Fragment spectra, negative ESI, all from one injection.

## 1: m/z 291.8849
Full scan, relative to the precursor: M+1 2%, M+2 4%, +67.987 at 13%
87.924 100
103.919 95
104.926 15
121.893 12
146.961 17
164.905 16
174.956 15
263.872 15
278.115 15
Likely inorganic or metal-containing ion. Estimated probability 0.80. RT 15.9 min. CE 30.

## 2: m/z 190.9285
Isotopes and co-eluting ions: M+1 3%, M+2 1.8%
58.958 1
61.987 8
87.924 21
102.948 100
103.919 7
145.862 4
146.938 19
Likely inorganic or metal-containing ion. Estimated probability 0.80. RT 15.9 min. CE 30.

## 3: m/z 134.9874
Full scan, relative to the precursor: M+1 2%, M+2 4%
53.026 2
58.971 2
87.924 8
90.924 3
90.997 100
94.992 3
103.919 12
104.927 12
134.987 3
Neutral losses: CO2 to 90.997. Ion formula C2H3N2O3S-; adduct and structure open. This scan alone may not settle the call. Estimated probability 0.95. RT 15.9 min. CE 30.

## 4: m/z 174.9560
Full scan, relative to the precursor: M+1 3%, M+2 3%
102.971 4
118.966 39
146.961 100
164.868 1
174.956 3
Likely inorganic or metal-containing ion. Estimated probability 0.80. RT 15.9 min. CE 30.

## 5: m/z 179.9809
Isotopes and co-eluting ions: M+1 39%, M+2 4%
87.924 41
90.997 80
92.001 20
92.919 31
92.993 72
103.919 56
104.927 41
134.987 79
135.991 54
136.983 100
Likely inorganic or metal-containing ion. Estimated probability 0.80. RT 15.9 min. CE 30.

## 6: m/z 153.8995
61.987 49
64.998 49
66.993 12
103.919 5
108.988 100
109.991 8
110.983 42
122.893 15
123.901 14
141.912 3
Likely inorganic or metal-containing ion. Estimated probability 0.80. RT 15.9 min. CE 30.

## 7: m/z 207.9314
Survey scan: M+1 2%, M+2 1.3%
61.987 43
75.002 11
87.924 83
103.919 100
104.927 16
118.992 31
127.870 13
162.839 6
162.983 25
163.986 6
Likely inorganic or metal-containing ion. Estimated probability 0.80. RT 15.9 min. CE 30.

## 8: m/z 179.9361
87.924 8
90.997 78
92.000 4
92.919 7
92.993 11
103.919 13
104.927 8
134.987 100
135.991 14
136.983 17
Likely inorganic or metal-containing ion. Estimated probability 0.80. The spectrum may be mixed. RT 15.9 min. CE 30.

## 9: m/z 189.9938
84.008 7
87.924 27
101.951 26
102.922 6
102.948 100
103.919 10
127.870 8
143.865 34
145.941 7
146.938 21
Likely inorganic or metal-containing ion. Estimated probability 0.80. The spectrum may be mixed. RT 15.9 min. CE 30.

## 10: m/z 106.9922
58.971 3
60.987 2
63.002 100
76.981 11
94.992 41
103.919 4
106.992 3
Neutral losses: CH2O to 76.981, CO2 to 63.002. Formula: undetermined. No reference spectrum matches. RT 15.9 min. CE 30.

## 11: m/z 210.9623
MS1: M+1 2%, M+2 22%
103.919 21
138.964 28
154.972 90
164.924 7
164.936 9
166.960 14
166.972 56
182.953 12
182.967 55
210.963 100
Likely inorganic or metal-containing ion. Estimated probability 0.80. RT 15.9 min. CE 30.

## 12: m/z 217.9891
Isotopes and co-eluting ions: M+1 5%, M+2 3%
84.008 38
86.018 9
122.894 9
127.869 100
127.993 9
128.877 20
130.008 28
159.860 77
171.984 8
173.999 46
Neutral losses: CO2 to 173.999. Formula: undetermined. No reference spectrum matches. RT 15.9 min. CE 30.

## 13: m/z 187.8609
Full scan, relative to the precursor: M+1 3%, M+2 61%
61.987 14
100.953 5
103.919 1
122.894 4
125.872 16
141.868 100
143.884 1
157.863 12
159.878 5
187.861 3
Likely inorganic or metal-containing ion. Estimated probability 0.80. RT 15.9 min. CE 30.

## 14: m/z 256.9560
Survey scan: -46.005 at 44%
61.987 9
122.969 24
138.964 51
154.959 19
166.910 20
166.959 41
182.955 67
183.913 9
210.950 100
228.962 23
Likely inorganic or metal-containing ion. Estimated probability 0.80. RT 15.9 min. CE 30.

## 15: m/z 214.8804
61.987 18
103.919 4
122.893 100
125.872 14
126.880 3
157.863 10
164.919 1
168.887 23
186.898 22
Likely inorganic or metal-containing ion. Estimated probability 0.80. RT 15.9 min. CE 30.

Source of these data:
Organism or sample type: Homo sapiens
Mass spectrometer: Thermo Q Exactive Orbitrap
Time: 24 h
Strain: T24 bladder cancer cell line
Treatment: normoxia (control)
Material: cultured cells
Method: negative mode, reversed phase
This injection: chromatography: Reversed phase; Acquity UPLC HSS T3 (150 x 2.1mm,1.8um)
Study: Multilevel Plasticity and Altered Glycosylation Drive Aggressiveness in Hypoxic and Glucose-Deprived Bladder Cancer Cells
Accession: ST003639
